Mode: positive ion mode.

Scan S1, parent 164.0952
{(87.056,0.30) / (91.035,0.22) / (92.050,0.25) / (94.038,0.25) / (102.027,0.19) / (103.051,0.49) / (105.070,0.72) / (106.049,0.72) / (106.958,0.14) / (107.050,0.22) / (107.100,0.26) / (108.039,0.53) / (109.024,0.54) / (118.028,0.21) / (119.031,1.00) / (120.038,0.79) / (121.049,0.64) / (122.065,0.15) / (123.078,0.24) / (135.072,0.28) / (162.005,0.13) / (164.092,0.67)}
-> Ion formula probably C7H10N5+. A better scan would help confirm this. Much of the strong signal is not assigned to this ion. It comes off at 3.0 min.

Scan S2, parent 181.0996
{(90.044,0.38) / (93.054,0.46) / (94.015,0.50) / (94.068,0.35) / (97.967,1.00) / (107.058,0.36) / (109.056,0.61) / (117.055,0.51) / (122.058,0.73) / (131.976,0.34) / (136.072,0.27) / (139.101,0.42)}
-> Ion formula probably C9H13N2O2+. A better scan would help confirm this. Much of the strong signal is not assigned to this ion. It comes off at 3.0 min.

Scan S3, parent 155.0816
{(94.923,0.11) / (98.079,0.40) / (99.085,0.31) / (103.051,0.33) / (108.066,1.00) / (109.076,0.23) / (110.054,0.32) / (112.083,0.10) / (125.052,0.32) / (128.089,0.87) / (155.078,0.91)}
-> Precursor loses CH2O2 to 109.076. Low-mass fragments fit 109.076 C6H9N2+. It comes off at 3.1 min.

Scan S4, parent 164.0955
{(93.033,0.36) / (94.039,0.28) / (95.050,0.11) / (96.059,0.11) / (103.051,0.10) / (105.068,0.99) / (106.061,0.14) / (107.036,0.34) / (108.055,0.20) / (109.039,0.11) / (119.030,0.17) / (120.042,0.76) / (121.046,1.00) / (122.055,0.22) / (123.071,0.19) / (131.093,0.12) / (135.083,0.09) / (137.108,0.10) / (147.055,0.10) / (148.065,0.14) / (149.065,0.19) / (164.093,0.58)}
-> Low-mass fragments fit 95.050 C6H7O+. It comes off at 3.1 min.

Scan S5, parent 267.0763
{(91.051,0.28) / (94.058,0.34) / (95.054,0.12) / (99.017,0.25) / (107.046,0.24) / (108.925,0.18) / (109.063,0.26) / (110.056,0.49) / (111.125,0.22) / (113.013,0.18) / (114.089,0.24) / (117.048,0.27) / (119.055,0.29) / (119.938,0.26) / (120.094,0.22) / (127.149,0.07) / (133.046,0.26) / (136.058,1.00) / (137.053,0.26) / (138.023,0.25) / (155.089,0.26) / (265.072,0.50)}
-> Low-mass fragments fit 99.017 C3H3N2O2+. It comes off at 3.2 min.

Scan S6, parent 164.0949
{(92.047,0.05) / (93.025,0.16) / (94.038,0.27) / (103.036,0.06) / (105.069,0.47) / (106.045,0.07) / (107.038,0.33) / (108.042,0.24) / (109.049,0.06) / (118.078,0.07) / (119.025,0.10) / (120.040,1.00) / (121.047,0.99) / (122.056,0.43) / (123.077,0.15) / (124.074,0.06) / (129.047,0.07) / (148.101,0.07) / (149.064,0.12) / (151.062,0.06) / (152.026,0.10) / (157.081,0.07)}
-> Ion formula probably C7H10N5+. A better scan would help confirm this. Much of the strong signal is not assigned to this ion. It comes off at 3.3 min.

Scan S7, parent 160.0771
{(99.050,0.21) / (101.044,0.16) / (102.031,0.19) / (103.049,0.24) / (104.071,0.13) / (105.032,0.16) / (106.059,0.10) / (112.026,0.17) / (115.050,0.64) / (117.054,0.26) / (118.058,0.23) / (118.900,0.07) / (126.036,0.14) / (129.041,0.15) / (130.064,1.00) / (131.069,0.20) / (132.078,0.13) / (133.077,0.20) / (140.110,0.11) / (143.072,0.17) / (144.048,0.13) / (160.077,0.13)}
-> Ion formula probably C10H10NO+. A better scan would help confirm this. Much of the strong signal is not assigned to this ion. It comes off at 3.3 min.

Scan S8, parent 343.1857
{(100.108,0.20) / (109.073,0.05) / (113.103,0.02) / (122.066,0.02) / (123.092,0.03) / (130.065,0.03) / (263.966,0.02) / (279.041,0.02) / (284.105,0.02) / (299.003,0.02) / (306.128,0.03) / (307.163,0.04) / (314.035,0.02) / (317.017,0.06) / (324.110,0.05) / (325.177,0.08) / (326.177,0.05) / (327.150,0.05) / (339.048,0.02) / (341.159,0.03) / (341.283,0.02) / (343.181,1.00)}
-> Precursor loses 2 H2O to 307.163. Low-mass fragments fit 123.092 C7H11N2+. It comes off at 3.6 min.

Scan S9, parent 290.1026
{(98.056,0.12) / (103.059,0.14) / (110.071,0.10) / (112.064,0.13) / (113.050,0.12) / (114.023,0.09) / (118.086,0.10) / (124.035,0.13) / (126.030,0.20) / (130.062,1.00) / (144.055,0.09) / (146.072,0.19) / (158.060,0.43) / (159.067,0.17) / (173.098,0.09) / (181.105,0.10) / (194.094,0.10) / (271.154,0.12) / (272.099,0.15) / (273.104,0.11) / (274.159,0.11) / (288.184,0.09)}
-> Precursor loses C5H8O4 to 158.060. Low-mass fragments fit 118.086 C5H12NO2+. It comes off at 3.6 min.

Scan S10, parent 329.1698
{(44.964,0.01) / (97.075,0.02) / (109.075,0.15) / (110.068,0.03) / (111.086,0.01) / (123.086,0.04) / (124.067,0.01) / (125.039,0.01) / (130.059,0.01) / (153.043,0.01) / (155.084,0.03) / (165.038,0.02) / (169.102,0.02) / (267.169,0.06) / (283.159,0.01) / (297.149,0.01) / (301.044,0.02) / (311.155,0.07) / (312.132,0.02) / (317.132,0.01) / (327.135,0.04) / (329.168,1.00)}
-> Precursor loses H2O to 311.155. It comes off at 3.7 min.

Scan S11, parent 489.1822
{(98.057,0.04) / (125.069,1.00) "C6H9N2O+" / (126.072,0.08) / (153.103,0.08) "C8H13N2O+" / (181.099,0.42) / (182.108,0.04) / (245.094,0.11)}
-> Ion formula probably C20H33N4O6S2+. Estimated probability 0.81. It comes off at 3.7 min.
Possible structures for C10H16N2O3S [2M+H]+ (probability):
Cyclo(L-Pro-OMet), C[S+]([O-])CCC1NC(=O)C2CCCN2C1=O 0.30
not listed 0.70

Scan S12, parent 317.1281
{(91.049,0.03) / (103.054,0.04) "C8H7+" / (115.054,0.22) "C9H7+" / (117.060,0.07) / (118.064,0.22) "C8H8N+ loss of C12H9NO2" / (123.090,0.04) / (130.065,1.00) "C9H8N+ loss of C11H9NO2" / (131.069,0.12) / (132.075,0.10) / (142.062,0.04) / (143.073,0.04) / (158.062,0.34) / (159.067,0.18) / (160.078,0.12) / (272.085,0.03) / (299.156,0.04) / (300.121,0.05) / (315.139,0.13) / (317.128,0.29) "precursor"}
-> Ion formula probably C20H17N2O2+. Estimated probability 0.61. It comes off at 4.0 min.

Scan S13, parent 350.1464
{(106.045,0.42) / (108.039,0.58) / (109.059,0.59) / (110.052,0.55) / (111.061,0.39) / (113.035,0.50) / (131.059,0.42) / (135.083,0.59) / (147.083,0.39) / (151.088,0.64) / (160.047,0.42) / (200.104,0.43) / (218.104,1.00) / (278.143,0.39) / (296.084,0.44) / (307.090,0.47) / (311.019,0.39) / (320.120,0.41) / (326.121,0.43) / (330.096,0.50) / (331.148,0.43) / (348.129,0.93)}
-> Precursor loses C5H8O4 to 218.104. It comes off at 4.1 min.

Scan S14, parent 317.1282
{(103.053,0.04) "C8H7+" / (115.051,0.10) "C4H7N2O2+" / (117.054,0.08) / (118.062,0.16) / (130.063,1.00) "C9H8N+ loss of C11H9NO2" / (131.068,0.12) / (132.079,0.10) "C9H10N+ loss of C11H7NO2" / (158.059,0.34) "C10H8NO+ loss of C10H9NO" / (159.067,0.12) / (160.075,0.17) "C10H10NO+ loss of C10H7NO" / (317.126,0.16) "precursor"}
-> Ion formula probably C20H17N2O2+. Estimated probability 0.61. It comes off at 4.1 min.

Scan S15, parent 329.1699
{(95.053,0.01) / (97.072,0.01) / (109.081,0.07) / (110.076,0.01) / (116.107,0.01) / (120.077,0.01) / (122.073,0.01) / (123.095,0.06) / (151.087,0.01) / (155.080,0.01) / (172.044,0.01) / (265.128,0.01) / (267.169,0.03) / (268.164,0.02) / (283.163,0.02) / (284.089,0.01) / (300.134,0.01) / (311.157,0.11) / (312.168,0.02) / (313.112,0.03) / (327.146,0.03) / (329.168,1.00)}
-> Precursor loses H2O to 311.157, CH2O2 to 283.163. It comes off at 4.1 min.

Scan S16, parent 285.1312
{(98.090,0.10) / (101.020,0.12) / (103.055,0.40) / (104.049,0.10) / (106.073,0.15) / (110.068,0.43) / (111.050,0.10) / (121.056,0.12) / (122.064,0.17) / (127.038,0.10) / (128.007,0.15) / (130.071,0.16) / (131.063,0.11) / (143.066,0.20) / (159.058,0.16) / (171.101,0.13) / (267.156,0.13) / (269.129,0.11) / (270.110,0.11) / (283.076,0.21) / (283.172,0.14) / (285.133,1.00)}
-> Ion formula probably C15H17N4O2+. A better scan would help confirm this. Much of the strong signal is not assigned to this ion. It comes off at 4.2 min.

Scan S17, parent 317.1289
{(115.053,0.13) "C9H7+" / (117.056,0.09) / (118.063,0.13) "C8H8N+ loss of C12H9NO2" / (130.064,1.00) "C9H8N+ loss of C11H9NO2" / (131.069,0.13) / (132.081,0.09) "C9H10N+ loss of C11H7NO2" / (158.060,0.34) "C10H8NO+ loss of C10H9NO" / (159.067,0.17) / (160.075,0.17) "C10H10NO+ loss of C10H7NO" / (317.128,0.12) "precursor"}
-> Ion formula probably C20H17N2O2+. Estimated probability 0.61. It comes off at 4.2 min.

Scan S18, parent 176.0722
{(102.046,0.15) / (103.053,0.41) "C8H7+ loss of C2H3NO2" / (104.051,0.08) / (128.055,0.04) / (130.063,1.00) "C9H8N+ loss of CH2O2" / (131.068,0.12) / (158.059,0.10) "C10H8NO+ loss of H2O"}
-> C10H10NO2+; most likely C10H9NO2 as [M+H]+. No structure assigned. A better scan would help confirm this. Estimated probability 0.89. It comes off at 4.2 min.

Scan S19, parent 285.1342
{(93.042,0.09) / (94.043,0.08) / (96.039,0.09) / (98.054,0.07) / (103.062,0.14) / (108.072,0.05) / (109.024,0.10) / (110.071,0.36) "C5H8N3+ loss of C10H9NO2" / (113.042,0.05) / (117.050,0.06) / (120.075,0.28) "C3H10N3O2+ loss of C12H7N" / (129.057,0.09) / (130.060,0.29) "C4H8N3O2+ loss of C11H9N" / (142.049,0.11) / (155.079,0.06) "C7H11N2O2+ loss of C8H6N2" / (158.066,0.10) / (239.089,0.05) "C13H11N4O+ loss of C2H6O" / (257.971,0.06) / (258.133,0.09) / (268.102,0.09) / (269.182,0.06) / (285.135,1.00) "precursor"}
-> Ion formula probably C15H17N4O2+. A better scan would help confirm this. Estimated probability 0.83. It comes off at 4.3 min.
Possible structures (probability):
Phe-his, NC(Cc1ccccc1)C(=O)NC(Cc1cnc[nH]1)C(=O)O as [M+H-H2O]+ 0.24
CYCLO(-HIS-PHE), O=C1NC(Cc2cnc[nH]2)C(=O)NC1Cc1ccccc1 as [M+H]+ 0.23
not listed 0.53

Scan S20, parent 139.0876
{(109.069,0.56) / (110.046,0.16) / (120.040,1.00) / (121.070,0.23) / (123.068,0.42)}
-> Ion formula probably C7H11N2O+. A better scan would help confirm this. Much of the strong signal is not assigned to this ion. It comes off at 4.3 min.

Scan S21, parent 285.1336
{(91.053,0.02) "C7H7+ loss of C8H10N4O2" / (93.039,0.08) / (94.041,0.02) / (103.055,0.08) "C8H7+ loss of C7H10N4O2" / (104.052,0.03) / (107.065,0.02) / (109.089,0.01) / (110.071,0.46) "C5H8N3+ loss of C10H9NO2" / (111.074,0.03) / (120.081,0.11) "C8H10N+ loss of C7H7N3O2" / (121.079,0.02) / (123.068,0.04) / (130.066,0.18) "C9H8N+ loss of C6H9N3O2" / (131.062,0.03) / (158.059,0.05) "C10H8NO+ loss of C5H9N3O" / (159.070,0.02) / (257.140,0.06) "C14H17N4O+ loss of CO" / (258.142,0.02) / (267.126,0.02) "C15H15N4O+ loss of H2O" / (268.111,0.07) / (269.105,0.02) "C14H13N4O2+ loss of CH4" / (285.133,1.00) "precursor"}
-> Ion formula probably C15H17N4O2+. Class: Carboxylic acids and derivatives. Estimated probability 0.86. It comes off at 4.4 min.
Possible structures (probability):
Phe-his, NC(Cc1ccccc1)C(=O)NC(Cc1cnc[nH]1)C(=O)O as [M+H-H2O]+ 0.30
CYCLO(-HIS-PHE), O=C1NC(Cc2cnc[nH]2)C(=O)NC1Cc1ccccc1 as [M+H]+ 0.30
not listed 0.40

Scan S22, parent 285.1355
{(91.053,0.03) "C7H7+ loss of C8H10N4O2" / (93.041,0.13) / (103.051,0.13) "C3H7N2O2+ loss of C12H10N2" / (104.056,0.03) / (109.087,0.03) / (110.070,0.44) "C5H8N3+ loss of C10H9NO2" / (117.050,0.03) / (120.077,0.16) "C3H10N3O2+ loss of C12H7N" / (121.082,0.04) / (122.070,0.05) "C6H8N3+ loss of C9H9NO2" / (123.076,0.04) / (124.069,0.03) / (129.054,0.03) / (130.064,0.41) "C9H8N+ loss of C6H9N3O2" / (131.065,0.08) / (158.057,0.16) / (159.069,0.06) / (257.148,0.05) / (258.149,0.08) / (268.104,0.06) "C15H14N3O2+ loss of NH3" / (283.067,0.06) / (285.133,1.00) "precursor"}
-> Ion formula probably C15H17N4O2+. A better scan would help confirm this. Estimated probability 0.83. It comes off at 4.5 min.
Possible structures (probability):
Phe-his, NC(Cc1ccccc1)C(=O)NC(Cc1cnc[nH]1)C(=O)O as [M+H-H2O]+ 0.24
CYCLO(-HIS-PHE), O=C1NC(Cc2cnc[nH]2)C(=O)NC1Cc1ccccc1 as [M+H]+ 0.23
not listed 0.53

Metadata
Organism or sample type: Bacteria (unidentified marine isolate)
MS platform: micrOTOF-Q II
Preparation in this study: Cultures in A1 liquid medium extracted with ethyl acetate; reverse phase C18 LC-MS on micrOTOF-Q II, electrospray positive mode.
Sample: insecticidal activity class: C; medium: A1 liquid medium; extract: ethyl acetate; method: C18 reverse phase, ESI positive, micrOTOF-Q II; material: bacterial culture extract
Data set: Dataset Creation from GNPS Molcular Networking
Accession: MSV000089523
